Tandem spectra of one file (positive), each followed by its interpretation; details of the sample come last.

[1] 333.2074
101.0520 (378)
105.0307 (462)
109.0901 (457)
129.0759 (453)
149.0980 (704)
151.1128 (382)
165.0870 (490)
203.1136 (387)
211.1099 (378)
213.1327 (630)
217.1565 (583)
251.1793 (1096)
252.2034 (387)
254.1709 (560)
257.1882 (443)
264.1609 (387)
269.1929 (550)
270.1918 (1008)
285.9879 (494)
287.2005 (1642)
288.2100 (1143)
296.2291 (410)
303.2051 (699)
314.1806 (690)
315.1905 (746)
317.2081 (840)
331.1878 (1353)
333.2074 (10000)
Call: Tentative composition C20H29O4+. Elutes at 4.4 min.

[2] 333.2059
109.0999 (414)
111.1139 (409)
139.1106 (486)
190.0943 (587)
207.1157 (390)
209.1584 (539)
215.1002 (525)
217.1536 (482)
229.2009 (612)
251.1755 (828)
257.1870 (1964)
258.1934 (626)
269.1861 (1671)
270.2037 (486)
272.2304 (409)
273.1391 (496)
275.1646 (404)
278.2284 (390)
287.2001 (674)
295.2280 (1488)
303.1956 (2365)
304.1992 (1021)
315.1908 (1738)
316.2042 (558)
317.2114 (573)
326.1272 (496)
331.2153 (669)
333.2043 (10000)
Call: Ion C20H29O4+, likely [M+H]+ of C20H28O4; structure open. Elutes at 4.4 min.

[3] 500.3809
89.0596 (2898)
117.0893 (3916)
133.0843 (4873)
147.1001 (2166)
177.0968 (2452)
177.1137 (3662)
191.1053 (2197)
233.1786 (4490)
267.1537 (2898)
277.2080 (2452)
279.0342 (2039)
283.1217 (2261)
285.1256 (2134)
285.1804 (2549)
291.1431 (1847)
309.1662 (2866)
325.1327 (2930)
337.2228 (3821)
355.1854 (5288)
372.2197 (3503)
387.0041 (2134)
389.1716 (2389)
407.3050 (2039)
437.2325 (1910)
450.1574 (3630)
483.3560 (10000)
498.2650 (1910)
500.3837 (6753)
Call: Tentative composition C24H54NO9+. Another ion of the same compound would help confirm this. Elutes at 4.4 min.

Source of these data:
Organism: Homo sapiens
Instrument: maXis
Preparation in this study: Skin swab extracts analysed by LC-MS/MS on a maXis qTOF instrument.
Material: skin swab extract
Data set: skin swabs
Keywords: skin swabs, lesions
Accession: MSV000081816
